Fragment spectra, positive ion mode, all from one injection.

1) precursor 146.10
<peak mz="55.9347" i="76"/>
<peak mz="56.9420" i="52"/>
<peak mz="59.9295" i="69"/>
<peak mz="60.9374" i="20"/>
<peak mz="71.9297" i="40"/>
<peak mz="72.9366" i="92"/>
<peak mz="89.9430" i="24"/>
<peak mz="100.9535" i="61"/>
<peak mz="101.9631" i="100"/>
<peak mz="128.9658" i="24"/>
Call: Reads as inorganic or metal-containing ion. Confidence 0.80. Observed at 9.7 min.

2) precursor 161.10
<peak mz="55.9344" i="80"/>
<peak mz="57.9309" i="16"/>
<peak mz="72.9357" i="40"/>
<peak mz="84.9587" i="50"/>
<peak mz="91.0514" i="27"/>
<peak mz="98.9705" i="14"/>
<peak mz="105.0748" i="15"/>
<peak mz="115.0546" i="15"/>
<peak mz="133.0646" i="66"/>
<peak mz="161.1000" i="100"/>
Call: Reads as inorganic or metal-containing ion. A better scan would help confirm this. Confidence 0.78. Observed at 9.7 min.

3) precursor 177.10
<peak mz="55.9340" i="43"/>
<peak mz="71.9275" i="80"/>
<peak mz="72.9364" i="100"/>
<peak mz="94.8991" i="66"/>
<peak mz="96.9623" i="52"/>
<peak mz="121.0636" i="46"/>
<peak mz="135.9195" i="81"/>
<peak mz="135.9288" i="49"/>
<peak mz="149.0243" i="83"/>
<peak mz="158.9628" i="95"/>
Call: Reads as inorganic or metal-containing ion. Confidence 0.80. Observed at 9.7 min.

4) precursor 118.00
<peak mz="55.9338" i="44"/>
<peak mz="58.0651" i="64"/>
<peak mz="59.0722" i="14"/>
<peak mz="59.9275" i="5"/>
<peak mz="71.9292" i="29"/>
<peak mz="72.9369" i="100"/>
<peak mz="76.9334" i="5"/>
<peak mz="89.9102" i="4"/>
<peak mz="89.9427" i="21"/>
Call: Reads as inorganic or metal-containing ion. Confidence 0.80. Observed at 9.7 min.

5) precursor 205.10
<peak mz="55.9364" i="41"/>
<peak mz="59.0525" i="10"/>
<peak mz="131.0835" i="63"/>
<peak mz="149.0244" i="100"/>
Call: Reads as inorganic or metal-containing ion. A better scan would help confirm this. Confidence 0.78. Observed at 9.7 min.

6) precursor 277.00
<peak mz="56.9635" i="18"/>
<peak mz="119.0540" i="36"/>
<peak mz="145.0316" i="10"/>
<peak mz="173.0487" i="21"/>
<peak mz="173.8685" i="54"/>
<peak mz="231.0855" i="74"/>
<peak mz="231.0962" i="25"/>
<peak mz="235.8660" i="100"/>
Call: Reads as inorganic or metal-containing ion. A better scan would help confirm this. Confidence 0.78. Observed at 9.7 min.

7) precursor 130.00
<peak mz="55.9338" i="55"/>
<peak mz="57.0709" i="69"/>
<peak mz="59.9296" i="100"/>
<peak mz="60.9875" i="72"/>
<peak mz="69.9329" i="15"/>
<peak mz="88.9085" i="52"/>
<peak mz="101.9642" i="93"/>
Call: Reads as inorganic or metal-containing ion. A better scan would help confirm this. Confidence 0.78. Observed at 9.7 min.

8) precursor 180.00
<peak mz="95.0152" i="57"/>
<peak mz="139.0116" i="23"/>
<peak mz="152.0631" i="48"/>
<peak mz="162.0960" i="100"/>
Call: Reads as inorganic or metal-containing ion. A better scan would help confirm this. Confidence 0.78. Observed at 9.7 min.

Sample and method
Organism: Mus musculus
Instrument: ABI Sciex 5600 TripleTOF
Preparation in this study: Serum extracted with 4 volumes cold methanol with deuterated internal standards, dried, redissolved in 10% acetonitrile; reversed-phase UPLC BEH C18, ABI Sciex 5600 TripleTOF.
Genotype: wild type
Material: serum
Treatment: untreated control
This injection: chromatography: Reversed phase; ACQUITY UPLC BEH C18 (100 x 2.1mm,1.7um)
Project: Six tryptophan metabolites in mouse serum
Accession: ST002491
